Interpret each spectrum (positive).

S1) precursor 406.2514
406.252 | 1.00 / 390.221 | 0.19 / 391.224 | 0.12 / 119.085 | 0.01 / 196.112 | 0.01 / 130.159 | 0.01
Tentatively diAMS, CC(C)(c1ccccc1)c1ccc(Nc2ccc(C(C)(C)c3ccccc3)cc2)cc1 (C30H31N, [M+H]+). Confidence 0.52. RT 2442 s.
Chance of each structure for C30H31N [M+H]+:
  diAMS, CC(C)(c1ccccc1)c1ccc(Nc2ccc(C(C)(C)c3ccccc3)cc2)cc1, p=0.52
  CN(c1ccc(C(C)(C)C)cc1)c1ccc2c(c1)C(C)(C)c1ccc3ccccc3c1-2, p=0.09
  C=C1C(=CC)c2ccc(N(C)c3ccc4c(c3)C(C)(C)c3ccccc3-4)cc2C1(C)C, p=0.04
  not listed, p=0.35
Peak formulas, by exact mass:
  119.085 C9H11+
  130.159 C8H20N+
  196.112 C14H14N+
  390.221 C29H28N+ (CH4 lost)
  406.252 C30H32N+ precursor

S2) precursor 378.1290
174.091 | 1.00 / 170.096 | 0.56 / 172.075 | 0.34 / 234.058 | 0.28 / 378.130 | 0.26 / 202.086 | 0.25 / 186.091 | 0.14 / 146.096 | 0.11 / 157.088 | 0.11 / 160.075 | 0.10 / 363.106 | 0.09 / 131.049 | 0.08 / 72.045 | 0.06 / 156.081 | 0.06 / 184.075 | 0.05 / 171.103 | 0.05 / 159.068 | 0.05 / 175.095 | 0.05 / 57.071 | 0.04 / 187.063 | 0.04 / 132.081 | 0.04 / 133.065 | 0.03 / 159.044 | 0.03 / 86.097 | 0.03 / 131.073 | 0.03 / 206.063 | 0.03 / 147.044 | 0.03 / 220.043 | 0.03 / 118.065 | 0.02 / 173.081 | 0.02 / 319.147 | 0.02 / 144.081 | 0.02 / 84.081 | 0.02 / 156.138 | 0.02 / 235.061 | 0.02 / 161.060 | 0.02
Reads as calcium adduct ion (CaC14H25N3O5Na+). Confidence 0.57. RT 2381 s.

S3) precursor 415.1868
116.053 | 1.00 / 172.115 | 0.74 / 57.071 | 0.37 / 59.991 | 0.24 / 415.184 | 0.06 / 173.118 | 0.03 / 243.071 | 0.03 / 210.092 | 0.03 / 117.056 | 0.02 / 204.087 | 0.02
C18H36N2NaOS3+; most likely C18H36N2OS3 as [M+Na]+. No structure assigned. Another ion of the same compound would help confirm this. Confidence 0.83. RT 2456 s.
Peak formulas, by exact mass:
  57.071 C4H9+
  59.991 CH2NS+
  116.053 C5H10NS+
  172.115 C9H18NS+
  415.184 C18H36N2NaOS3+ precursor

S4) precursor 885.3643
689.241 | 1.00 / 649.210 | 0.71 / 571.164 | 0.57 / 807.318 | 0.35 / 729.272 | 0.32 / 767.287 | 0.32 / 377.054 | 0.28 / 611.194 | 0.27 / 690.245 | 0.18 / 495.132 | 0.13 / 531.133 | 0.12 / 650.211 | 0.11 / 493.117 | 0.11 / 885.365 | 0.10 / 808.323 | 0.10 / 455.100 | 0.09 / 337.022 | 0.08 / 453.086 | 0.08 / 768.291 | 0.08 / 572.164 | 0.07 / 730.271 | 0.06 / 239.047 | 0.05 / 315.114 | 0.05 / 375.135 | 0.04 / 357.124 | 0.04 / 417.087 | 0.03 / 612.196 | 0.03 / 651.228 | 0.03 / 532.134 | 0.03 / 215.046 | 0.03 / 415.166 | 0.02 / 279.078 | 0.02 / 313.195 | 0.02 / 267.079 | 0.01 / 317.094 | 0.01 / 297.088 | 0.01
Tentatively CC(C)(c1ccccc1)c1ccc(OP2(=O)OCC3(CO2)COP(=O)(Oc2ccc(C(C)(C)c4ccccc4)cc2C(C)(C)c2ccccc2)OC3)c(C(C)(C)c2ccccc2)c1 (C53H58O8P2, [M+H]+). A better scan would help confirm this. Confidence 0.52. RT 2540 s.
Chance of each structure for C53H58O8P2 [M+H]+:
  CC(C)(c1ccccc1)c1ccc(OP2(=O)OCC3(CO2)COP(=O)(Oc2ccc(C(C)(C)c4ccccc4)cc2C(C)(C)c2ccccc2)OC3)c(C(C)(C)c2ccccc2)c1, p=0.52
  not listed, p=0.48
Peak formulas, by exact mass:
  239.047 C11H12O4P+
  315.114 C18H20O3P+
  337.022 C11H15O8P2+
  375.135 C20H24O5P+
  377.054 C14H19O8P2+
  453.086 C20H23O8P2+
  455.100 C20H25O8P2+
  493.117 C23H27O8P2+
  495.132 C23H29O8P2+
  611.194 C32H37O8P2+
  729.272 C41H47O8P2+ (C12H12 lost)
  767.287 C44H49O8P2+ (C9H10 lost)
  807.318 C47H53O8P2+ (C6H6 lost)
  885.365 C53H59O8P2+ precursor

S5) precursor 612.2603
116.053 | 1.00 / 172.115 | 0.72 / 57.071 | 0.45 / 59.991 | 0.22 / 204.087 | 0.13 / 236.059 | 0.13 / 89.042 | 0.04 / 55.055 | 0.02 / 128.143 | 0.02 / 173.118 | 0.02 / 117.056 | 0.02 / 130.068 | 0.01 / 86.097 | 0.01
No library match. Candidate ion formulas, none certain: C33H42NO8S+ 0.16. By mass alone: 57.071 C4H9+. RT 2557 s.

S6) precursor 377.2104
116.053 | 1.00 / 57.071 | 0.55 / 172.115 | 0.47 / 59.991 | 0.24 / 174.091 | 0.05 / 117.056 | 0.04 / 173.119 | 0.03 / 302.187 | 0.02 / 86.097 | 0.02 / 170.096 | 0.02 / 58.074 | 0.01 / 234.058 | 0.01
Best ion formula, uncertain: C18H37N2S3+. Confidence 0.67. RT 2430 s.
Chance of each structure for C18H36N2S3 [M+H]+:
  dibutylcarbamothioyl N,N-dibutylcarbamodithioate, CCCCN(CCCC)C(=S)SC(=S)N(CCCC)CCCC, p=0.30
  CC(C)CN(CC(C)C)C(=S)SC(=S)N(CC(C)C)CC(C)C, p=0.13
  not listed, p=0.57
Peak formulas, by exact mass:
  57.071 C4H9+
  59.991 CH2NS+
  116.053 C5H10NS+
  172.115 C9H18NS+

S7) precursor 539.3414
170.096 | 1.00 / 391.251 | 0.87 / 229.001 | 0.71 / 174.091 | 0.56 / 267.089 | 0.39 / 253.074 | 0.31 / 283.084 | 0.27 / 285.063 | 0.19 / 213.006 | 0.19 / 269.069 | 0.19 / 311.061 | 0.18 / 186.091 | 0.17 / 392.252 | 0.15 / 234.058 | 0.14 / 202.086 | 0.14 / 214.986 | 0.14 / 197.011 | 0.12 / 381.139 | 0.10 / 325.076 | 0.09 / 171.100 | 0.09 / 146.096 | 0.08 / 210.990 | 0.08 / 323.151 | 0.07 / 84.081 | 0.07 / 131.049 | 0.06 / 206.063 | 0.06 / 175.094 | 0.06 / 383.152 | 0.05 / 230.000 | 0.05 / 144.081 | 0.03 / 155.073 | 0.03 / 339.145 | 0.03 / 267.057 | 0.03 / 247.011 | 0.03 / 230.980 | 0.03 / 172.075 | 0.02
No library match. Formula: undetermined. By mass alone: 170.096 C12H12N+, 146.096 C10H12N+, 84.081 C5H10N+. RT 2232 s.

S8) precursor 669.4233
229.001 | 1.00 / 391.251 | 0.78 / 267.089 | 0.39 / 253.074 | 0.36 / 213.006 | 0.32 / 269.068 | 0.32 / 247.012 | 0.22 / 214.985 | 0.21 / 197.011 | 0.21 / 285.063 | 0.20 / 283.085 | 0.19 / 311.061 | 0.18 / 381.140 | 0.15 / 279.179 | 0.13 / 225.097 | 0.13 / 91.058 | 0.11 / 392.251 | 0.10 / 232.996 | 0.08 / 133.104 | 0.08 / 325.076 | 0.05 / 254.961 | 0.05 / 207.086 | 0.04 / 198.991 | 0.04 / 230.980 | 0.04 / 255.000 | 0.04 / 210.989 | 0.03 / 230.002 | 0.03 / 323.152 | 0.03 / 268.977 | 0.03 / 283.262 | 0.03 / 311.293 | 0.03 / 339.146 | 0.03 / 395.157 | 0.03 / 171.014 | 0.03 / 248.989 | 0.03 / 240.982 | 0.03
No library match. Candidate ion formulas, none certain: C33H65O11S+ 0.09. RT 2494 s.

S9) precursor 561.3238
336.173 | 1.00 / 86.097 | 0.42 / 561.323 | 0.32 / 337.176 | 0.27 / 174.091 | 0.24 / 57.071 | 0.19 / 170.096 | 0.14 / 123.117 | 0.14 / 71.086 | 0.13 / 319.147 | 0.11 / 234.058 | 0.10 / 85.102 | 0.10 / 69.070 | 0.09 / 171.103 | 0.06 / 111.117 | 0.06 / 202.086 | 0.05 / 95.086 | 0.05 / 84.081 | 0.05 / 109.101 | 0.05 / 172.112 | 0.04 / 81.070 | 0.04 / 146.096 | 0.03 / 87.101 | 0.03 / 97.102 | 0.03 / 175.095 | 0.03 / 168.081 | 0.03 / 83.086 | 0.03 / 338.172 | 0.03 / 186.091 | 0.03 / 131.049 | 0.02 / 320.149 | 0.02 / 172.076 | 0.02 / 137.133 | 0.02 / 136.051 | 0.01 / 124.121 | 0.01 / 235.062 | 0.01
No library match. Formula: undetermined. By mass alone: 170.096 C12H12N+, 123.117 C9H15+, 111.117 C8H15+, 95.086 C7H11+, 86.097 C5H12N+, 85.102 C6H13+, 71.086 C5H11+, 69.070 C5H9+, 57.071 C4H9+. RT 2402 s.

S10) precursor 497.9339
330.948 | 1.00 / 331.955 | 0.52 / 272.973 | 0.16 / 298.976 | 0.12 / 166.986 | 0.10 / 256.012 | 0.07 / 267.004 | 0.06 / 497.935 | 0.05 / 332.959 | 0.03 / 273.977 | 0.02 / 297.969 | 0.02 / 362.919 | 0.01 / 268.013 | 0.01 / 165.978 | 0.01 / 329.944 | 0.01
Reads as inorganic or metal-containing ion. Confidence 0.80. RT 2483 s.

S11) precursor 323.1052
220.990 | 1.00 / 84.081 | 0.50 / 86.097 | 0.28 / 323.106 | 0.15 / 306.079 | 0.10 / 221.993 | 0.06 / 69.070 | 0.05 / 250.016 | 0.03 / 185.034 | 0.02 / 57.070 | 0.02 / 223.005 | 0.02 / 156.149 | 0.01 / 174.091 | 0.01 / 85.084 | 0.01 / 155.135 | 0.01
C15H19N2O4S+; most likely C15H18N2O4S as [M+H]+. No structure assigned. Confidence 0.70. RT 2521 s.
Peak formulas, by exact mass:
  69.070 C5H9+
  84.081 C5H10N+
  86.097 C5H12N+
  306.079 C15H16NO4S+ (NH3 lost)
  323.106 C15H19N2O4S+ precursor

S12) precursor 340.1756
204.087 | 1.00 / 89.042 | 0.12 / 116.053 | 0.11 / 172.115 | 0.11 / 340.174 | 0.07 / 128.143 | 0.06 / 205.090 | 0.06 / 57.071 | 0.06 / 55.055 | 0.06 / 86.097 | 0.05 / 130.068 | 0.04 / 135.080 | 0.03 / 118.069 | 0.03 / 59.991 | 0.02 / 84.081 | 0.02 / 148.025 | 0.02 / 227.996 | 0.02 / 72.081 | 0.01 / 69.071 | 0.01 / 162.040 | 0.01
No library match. Candidate ion formulas, none certain: C18H30NOS2+ 0.77; C17H26NO6+ 0.08. If right, neutral C18H29NOS2, [M+H]+. If C18H30NOS2+: main product ions: 204.087 C9H18NS2+, 172.115 C9H18NS+, 128.143 C8H18N+, 116.053 C5H10NS+, 89.042 C4H9S+, 86.097 C5H12N+, 57.071 C4H9+, 55.055 C4H7+. RT 2499 s.

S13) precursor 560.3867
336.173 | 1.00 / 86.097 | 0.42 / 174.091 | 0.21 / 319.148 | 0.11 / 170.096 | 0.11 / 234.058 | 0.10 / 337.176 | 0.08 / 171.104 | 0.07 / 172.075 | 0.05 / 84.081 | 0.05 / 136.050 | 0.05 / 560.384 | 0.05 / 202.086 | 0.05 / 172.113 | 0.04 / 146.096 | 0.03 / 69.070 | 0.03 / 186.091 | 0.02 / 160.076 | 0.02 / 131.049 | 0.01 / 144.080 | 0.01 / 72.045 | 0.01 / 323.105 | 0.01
C32H54N3O3S+; most likely C32H53N3O3S as [M+H]+. No structure assigned. Class: Naphthalenes. Confidence 0.78. RT 2520 s.
Peak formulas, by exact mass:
  84.081 C5H10N+
  86.097 C5H12N+
  136.050 C6H6N3O+
  170.096 C12H12N+
  172.075 C11H10NO+
  174.091 C11H12NO+
  202.086 C12H12NO2+
  234.058 C12H12NO2S+
  319.148 C17H23N2O2S+
  336.173 C17H26N3O2S+
  560.384 C32H54N3O3S+ precursor

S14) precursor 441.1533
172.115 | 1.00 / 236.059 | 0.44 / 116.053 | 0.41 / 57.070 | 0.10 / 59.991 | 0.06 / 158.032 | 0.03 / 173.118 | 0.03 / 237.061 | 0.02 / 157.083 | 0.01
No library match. Formula: undetermined. By mass alone: 57.070 C4H9+. RT 2597 s.

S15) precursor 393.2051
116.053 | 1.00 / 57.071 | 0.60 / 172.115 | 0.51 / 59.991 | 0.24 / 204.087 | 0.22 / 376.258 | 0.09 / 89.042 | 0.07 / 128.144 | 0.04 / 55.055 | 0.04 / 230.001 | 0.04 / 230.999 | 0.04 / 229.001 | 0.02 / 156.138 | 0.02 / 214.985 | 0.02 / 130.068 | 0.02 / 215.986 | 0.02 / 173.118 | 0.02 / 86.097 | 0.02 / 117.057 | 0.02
C18H37N2OS3+; most likely C18H36N2OS3 as [M+H]+. No structure assigned. Confidence 0.89. RT 2460 s.
Chance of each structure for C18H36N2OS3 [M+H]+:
  CCCCN(CCCC)C(=O)SSC(=S)N(CCCC)CCCC (in silico), p=0.16
  CCCCN(CCCC)C(=S)S(=O)C(=S)N(CCCC)CCCC (in silico), p=0.03
  not listed, p=0.81
Peak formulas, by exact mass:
  55.055 C4H7+
  57.071 C4H9+
  59.991 CH2NS+
  89.042 C4H9S+
  116.053 C5H10NS+
  128.144 C8H18N+
  172.115 C9H18NS+
  204.087 C9H18NS2+ (C9H19NOS lost)

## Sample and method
Method: carboxylic derivatization
Run type: blank
Dataset: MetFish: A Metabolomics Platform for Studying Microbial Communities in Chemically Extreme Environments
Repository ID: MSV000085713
